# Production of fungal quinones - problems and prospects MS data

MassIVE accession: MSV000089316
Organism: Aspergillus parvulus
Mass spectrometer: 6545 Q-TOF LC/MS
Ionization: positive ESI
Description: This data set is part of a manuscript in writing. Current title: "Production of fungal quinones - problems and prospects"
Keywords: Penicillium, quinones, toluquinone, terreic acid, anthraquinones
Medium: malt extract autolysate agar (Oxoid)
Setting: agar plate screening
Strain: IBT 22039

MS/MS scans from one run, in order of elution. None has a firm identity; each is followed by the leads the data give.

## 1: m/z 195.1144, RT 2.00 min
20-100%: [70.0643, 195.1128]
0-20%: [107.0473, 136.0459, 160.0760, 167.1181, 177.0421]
[M+H]+ of C10H14N2O2; a weak lead is O=C1C2CCCN2C(=O)C2CCCN12 or something close to it. A better scan would help confirm this.
Chance of each structure for C10H14N2O2 [M+H]+: 62% O=C1C2CCCN2C(=O)C2CCCN12 | 38% none of these
Peaks: 195.1128 C10H15N2O2+ (precursor) | 70.0643 C4H8N+

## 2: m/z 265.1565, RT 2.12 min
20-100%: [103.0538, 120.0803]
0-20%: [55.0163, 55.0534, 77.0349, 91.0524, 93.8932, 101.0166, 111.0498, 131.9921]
[M+H]+ of C14H20N2O3; probably Phenylalanylvaline, CC(C)C(NC(=O)C(N)Cc1ccccc1)C(=O)O or a near isomer. A better scan would help confirm this.
Chance of each structure for C14H20N2O3 [M+H]+: 75% Phenylalanylvaline, CC(C)C(NC(=O)C(N)Cc1ccccc1)C(=O)O | 25% none of these
Peaks: 120.0803 C8H10N+ | 103.0538 C8H7+ | 55.0534 C4H7+

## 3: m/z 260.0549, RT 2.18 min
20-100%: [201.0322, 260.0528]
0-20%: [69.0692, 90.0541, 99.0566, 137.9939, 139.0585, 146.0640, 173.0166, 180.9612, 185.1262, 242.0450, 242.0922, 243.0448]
Ion formula probably C6H15NO8P+. A better scan would help confirm this.

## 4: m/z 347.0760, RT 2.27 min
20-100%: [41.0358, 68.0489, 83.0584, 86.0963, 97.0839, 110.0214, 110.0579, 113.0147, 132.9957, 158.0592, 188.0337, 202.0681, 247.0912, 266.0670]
Low-mass fragments fit 86.0963 C5H12N+, 68.0489 C4H6N+. Often a marker: 86.0963 (leucine or isoleucine immonium); isomers are possible.

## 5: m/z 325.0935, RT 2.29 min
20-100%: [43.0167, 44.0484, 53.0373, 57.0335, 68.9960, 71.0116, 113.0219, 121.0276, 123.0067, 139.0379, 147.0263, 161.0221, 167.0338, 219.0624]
Ion formula probably C15H17O8+.
Peaks: 219.0624 C12H11O4+ | 167.0338 C8H7O4+ | 161.0221 C9H5O3+ | 139.0379 C7H7O3+ | 121.0276 C7H5O2+ | 113.0219 C5H5O3+ | 71.0116 C3H3O2+ | 68.9960 C3HO2+ | 57.0335 C3H5O+ | 53.0373 C4H5+ | 43.0167 C2H3O+

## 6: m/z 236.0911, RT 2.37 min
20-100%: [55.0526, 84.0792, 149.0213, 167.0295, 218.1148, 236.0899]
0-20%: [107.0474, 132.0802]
Mass differences fit C5H7NO3 to 107.0474. Low-mass fragments fit 132.0802 C9H10N+, 84.0792 C5H10N+. Often a marker: 84.0792 (lysine or pipecolate immonium); isomers are possible.

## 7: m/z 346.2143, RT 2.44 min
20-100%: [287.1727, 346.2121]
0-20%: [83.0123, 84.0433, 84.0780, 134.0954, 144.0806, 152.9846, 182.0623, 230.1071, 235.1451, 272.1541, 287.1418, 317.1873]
Low-mass fragments fit 144.0806 C10H10N+, 134.0954 C9H12N+, 84.0433 C4H6NO+, 83.0123 C4H3O2+. Often a marker: 84.0433 (glutamate or glutamine fragment); isomers are possible. Formula candidates: C19H28N3O3+ (54% of fragment height).

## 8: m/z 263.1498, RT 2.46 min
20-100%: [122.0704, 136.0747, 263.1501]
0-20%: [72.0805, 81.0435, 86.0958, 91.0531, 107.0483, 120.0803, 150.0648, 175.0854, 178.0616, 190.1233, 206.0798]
Low-mass fragments fit 120.0803 C8H10N+, 91.0531 C7H7+, 86.0958 C5H12N+, 81.0435 C4H5N2+, 72.0805 C4H10N+. Often a marker: 91.0531 (benzyl or tropylium); isomers are possible.

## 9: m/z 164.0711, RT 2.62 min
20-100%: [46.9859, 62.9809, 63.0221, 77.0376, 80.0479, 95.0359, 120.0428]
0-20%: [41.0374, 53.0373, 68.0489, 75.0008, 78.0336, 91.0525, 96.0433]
Ion formula probably C9H10NO2+.
Peaks: 120.0428 C7H6NO+ (C2H4O lost) | 96.0433 C5H6NO+ (C4H4O lost) | 95.0359 C5H5NO+• | 78.0336 C5H4N+ (C4H6O2 lost) | 77.0376 C6H5+ (C3H5NO2 lost) | 68.0489 C4H6N+ (C5H4O2 lost) | 63.0221 C5H3+ | 53.0373 C4H5+ | 41.0374 C3H5+

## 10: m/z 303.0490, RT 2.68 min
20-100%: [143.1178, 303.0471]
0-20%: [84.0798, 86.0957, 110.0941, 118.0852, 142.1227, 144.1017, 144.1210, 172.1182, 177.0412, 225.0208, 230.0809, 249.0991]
Low-mass fragments fit 118.0852 C5H12NO2+, 86.0957 C5H12N+, 84.0798 C5H10N+. Often a marker: 86.0957 (leucine or isoleucine immonium), 84.0798 (lysine or pipecolate immonium); isomers are possible. Formula candidates: C11H15N2O4S2+ (51% of fragment height).

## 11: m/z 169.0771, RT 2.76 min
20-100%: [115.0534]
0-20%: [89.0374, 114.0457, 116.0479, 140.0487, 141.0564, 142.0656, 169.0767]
Tentatively Norharman, c1ccc2c(c1)[nH]c1cnccc12 (C11H8N2, [M+H]+). Likely class: Indoles and derivatives.
Chance of each structure for C11H8N2 [M+H]+: 58% Norharman, c1ccc2c(c1)[nH]c1cnccc12 | 5% 5-Carboline, c1ccc2c(c1)[nH]c1ccncc12 | 37% none of these
Peaks: 169.0767 C11H9N2+ (precursor) | 140.0487 C10H6N+ (CH3N lost) | 116.0479 C8H6N+ (C3H3N lost) | 115.0534 C9H7+ (C2H2N2 lost) | 89.0374 C7H5+ (C4H4N2 lost)

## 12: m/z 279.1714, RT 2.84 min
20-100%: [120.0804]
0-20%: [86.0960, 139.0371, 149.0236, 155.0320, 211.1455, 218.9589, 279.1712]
[M+H]+ of C15H22N2O3; a weak lead is H-Phe-Leu-OH, CC(C)CC(NC(=O)C(N)Cc1ccccc1)C(=O)O or something close to it.
Peaks: 279.1712 C15H23N2O3+ (precursor) | 139.0371 C7H7O3+ | 120.0804 C8H10N+ | 86.0960 C5H12N+

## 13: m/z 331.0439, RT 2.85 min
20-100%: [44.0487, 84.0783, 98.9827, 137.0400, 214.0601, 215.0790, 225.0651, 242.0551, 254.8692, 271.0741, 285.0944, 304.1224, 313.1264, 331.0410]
Ion formula probably C14H12NaO8+. Another ion of the same compound would help confirm this.

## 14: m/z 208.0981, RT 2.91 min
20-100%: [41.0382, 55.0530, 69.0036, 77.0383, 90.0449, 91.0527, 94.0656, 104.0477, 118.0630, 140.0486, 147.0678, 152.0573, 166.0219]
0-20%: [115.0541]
C11H14NO3+; most likely C11H13NO3 as [M+H]+. No structure assigned.
Peaks: 147.0678 C9H9NO+• | 140.0486 C10H6N+ (CH8O3 lost) | 115.0541 C9H7+ (C2H7NO3 lost) | 94.0656 C6H8N+ | 91.0527 C7H7+ | 90.0449 C7H6+• | 77.0383 C6H5+ | 55.0530 C4H7+ | 41.0382 C3H5+

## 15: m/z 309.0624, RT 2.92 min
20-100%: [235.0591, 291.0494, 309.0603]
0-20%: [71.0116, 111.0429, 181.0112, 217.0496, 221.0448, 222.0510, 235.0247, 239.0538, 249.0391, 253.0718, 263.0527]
Mass differences fit H2O to 291.0494, CH2O2 to 263.0527, C2H4O2 to 249.0391, C2H2O3 to 235.0591. Low-mass fragments fit 71.0116 C3H3O2+. Formula candidates: C15H9N4O4+ (87% of fragment height).

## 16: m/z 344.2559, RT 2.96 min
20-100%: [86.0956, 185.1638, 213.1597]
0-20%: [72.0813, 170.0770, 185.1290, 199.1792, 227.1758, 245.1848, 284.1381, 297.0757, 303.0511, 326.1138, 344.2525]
[M+H]+ of C17H33N3O4; a weak lead is Ile-Val-Leu, CCC(C)C(N)C(=O)NC(C(=O)NC(CC(C)C)C(=O)O)C(C)C or something close to it. Likely class: Polypeptides.
Peaks: 344.2525 C17H34N3O4+ (precursor) | 245.1848 C12H25N2O3+ (C5H9NO lost) | 213.1597 C11H21N2O2+ | 199.1792 C11H23N2O+ | 185.1638 C10H21N2O+ | 86.0956 C5H12N+ | 72.0813 C4H10N+

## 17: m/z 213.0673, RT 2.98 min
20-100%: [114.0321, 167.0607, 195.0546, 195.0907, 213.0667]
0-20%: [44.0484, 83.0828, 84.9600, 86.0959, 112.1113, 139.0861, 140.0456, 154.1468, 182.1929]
Mass differences fit H2O to 195.0546. Low-mass fragments fit 139.0861 C7H11N2O+, 86.0959 C5H12N+, 44.0484 C2H6N+. Often a marker: 86.0959 (leucine or isoleucine immonium); isomers are possible.

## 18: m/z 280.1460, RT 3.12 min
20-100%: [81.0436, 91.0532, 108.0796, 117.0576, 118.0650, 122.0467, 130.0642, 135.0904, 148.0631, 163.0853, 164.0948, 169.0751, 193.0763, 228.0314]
C17H18N3O+; most likely C17H17N3O as [M+H]+. No structure assigned.
Chance of each structure for C17H17N3O [M+H]+: 14% Ramosetron, Cn1cc(C(=O)C2CCc3[nH]cnc3C2)c2ccccc21 | 86% none of these
Peaks: 169.0751 C11H9N2+ | 163.0853 C9H11N2O+ | 148.0631 C8H8N2O+• | 135.0904 C8H11N2+ | 130.0642 C9H8N+ | 122.0467 C6H6N2O+• | 118.0650 C8H8N+ | 117.0576 C8H7N+• | 108.0796 C7H10N+ | 91.0532 C7H7+ | 81.0436 C4H5N2+

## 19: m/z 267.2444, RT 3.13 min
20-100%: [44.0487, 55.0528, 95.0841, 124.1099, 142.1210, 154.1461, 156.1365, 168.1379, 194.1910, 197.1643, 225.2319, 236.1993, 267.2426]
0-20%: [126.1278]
C16H31N2O+; most likely C16H30N2O as [M+H]+. No structure assigned.
Peaks: 267.2426 C16H31N2O+ (precursor) | 236.1993 C15H26NO+ (CH5N lost) | 225.2319 C14H29N2+ (C2H2O lost) | 197.1643 C11H21N2O+ (C5H10 lost) | 168.1379 C10H18NO+ (C6H13N lost) | 156.1365 C9H18NO+ | 142.1210 C8H16NO+ | 126.1278 C8H16N+ | 95.0841 C7H11+ | 55.0528 C4H7+ | 44.0487 C2H6N+

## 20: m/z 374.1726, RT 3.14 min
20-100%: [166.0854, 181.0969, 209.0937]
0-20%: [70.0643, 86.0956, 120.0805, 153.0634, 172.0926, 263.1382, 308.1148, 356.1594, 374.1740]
C19H24N3O5+; most likely C19H23N3O5 as [M+H]+. No structure assigned.
Chance of each structure for C19H23N3O5 [M+H]+: 12% O=C1CCC(C(=O)N2CCCC2C(=O)NC(Cc2ccccc2)C(=O)O)N1 (in silico) | 5% O=C1CCC(C(=O)NC(Cc2ccccc2)C(=O)N2CCCC2C(=O)O)N1 | 83% none of these
Peaks: 356.1594 C19H22N3O4+ (H2O lost) | 263.1382 C14H19N2O3+ | 209.0937 C15H13O+ | 181.0969 C9H13N2O2+ | 166.0854 C9H12NO2+ | 120.0805 C8H10N+ | 86.0956 C5H12N+ | 70.0643 C4H8N+

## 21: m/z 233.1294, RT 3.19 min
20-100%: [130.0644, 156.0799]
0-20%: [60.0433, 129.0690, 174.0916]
Tentatively N-acetyl-l-tryptophanol, CC(=O)NC(CO)Cc1c[nH]c2ccccc12 (C13H16N2O2, [M+H]+). Likely class: Indoles and derivatives.
Chance of each structure for C13H16N2O2 [M+H]+: 61% N-acetyl-l-tryptophanol, CC(=O)NC(CO)Cc1c[nH]c2ccccc12 | 39% none of these
Peaks: 156.0799 C11H10N+ (C2H7NO2 lost) | 130.0644 C9H8N+ | 129.0690 C10H9+ | 60.0433 C2H6NO+

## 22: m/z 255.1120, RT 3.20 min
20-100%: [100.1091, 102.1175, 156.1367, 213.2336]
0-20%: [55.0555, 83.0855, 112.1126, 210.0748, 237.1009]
Composition C13H16N2NaO2+; not identified further. Another ion of the same compound would help confirm this. Some main peaks are unassigned, so the spectrum may be mixed.

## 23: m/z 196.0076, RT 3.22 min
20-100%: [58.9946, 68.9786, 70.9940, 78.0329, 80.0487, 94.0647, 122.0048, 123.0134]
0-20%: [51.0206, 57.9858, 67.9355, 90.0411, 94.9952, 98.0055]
Tentatively 5-(1,3-thiazol-2-yl)furan-2-carboxylic acid, O=C(O)c1ccc(-c2nccs2)o1 (C8H5NO3S, [M+H]+).
Chance of each structure for C8H5NO3S [M+H]+: 54% 5-(1,3-thiazol-2-yl)furan-2-carboxylic acid, O=C(O)c1ccc(-c2nccs2)o1 | 46% none of these
Peaks: 123.0134 C6H5NS+• | 122.0048 C6H4NS+ (C2H2O3 lost) | 98.0055 C4H4NS+ (C4H2O3 lost) | 94.9952 C5H3S+ | 80.0487 C5H6N+ | 78.0329 C5H4N+ | 70.9940 C3H3S+ | 68.9786 C3HS+ | 58.9946 C2H3S+

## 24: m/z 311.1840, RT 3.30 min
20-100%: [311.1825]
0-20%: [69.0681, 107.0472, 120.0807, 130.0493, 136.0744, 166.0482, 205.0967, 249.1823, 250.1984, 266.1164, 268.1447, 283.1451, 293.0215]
Ion formula probably C15H28NaO5+. Another ion of the same compound would help confirm this.

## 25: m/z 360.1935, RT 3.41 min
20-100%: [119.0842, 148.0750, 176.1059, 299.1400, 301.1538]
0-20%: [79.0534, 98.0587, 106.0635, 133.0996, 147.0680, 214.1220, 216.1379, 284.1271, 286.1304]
Ion formula probably C19H26N3O4+. A better scan would help confirm this.
Peaks: 301.1538 C17H21N2O3+ (C2H5NO lost) | 284.1271 C17H18NO3+ (C2H8N2O lost) | 216.1379 C14H18NO+ | 214.1220 C14H16NO+ | 176.1059 C11H14NO+ | 148.0750 C9H10NO+ | 133.0996 C10H13+ | 119.0842 C9H11+ | 106.0635 C7H8N+ | 98.0587 C5H8NO+ | 79.0534 C6H7+

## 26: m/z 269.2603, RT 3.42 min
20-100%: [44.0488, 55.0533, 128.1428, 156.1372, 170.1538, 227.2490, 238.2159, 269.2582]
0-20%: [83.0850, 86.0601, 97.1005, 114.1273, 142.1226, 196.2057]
C16H33N2O+; most likely C16H32N2O as [M+H]+. No structure assigned.
Peaks: 269.2582 C16H33N2O+ (precursor) | 238.2159 C15H28NO+ (CH5N lost) | 196.2057 C13H26N+ (C3H7NO lost) | 170.1538 C10H20NO+ (C6H13N lost) | 156.1372 C9H18NO+ | 142.1226 C8H16NO+ | 128.1428 C8H18N+ | 114.1273 C7H16N+ | 97.1005 C7H13+ | 86.0601 C4H8NO+ | 83.0850 C6H11+ | 55.0533 C4H7+ | 44.0488 C2H6N+

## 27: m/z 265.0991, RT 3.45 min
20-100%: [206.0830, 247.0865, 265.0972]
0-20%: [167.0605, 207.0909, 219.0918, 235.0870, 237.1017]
[M+H]+ of C16H12N2O2, probably Perlolyrine, OCc1ccc(-c2nccc3c2[nH]c2ccccc23)o1.
Chance of each structure for C16H12N2O2 [M+H]+: 73% Perlolyrine, OCc1ccc(-c2nccc3c2[nH]c2ccccc23)o1 | 27% none of these
Peaks: 265.0972 C16H13N2O2+ (precursor) | 247.0865 C16H11N2O+ (H2O lost) | 237.1017 C15H13N2O+ (CO lost) | 207.0909 C14H11N2+ (C2H2O2 lost) | 206.0830 C14H10N2+•

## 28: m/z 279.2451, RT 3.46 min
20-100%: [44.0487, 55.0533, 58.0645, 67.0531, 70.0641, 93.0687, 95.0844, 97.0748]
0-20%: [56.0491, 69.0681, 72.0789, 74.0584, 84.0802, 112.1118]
Low-mass fragments fit 70.0641 C4H8N+, 67.0531 C5H7+, 58.0645 C3H8N+, 56.0491 C3H6N+, 55.0533 C4H7+, 44.0487 C2H6N+. Often a marker: 70.0641 (proline immonium); isomers are possible. Formula candidates: C17H31N2O+ (78% of fragment height).

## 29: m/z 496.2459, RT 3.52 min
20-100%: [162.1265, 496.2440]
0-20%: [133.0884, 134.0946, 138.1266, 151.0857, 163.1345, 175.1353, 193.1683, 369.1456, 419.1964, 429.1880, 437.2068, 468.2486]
Low-mass fragments fit 162.1265 C11H16N+, 138.1266 C9H16N+. Formula candidates: C27H34N3O6+ (100% of fragment height).
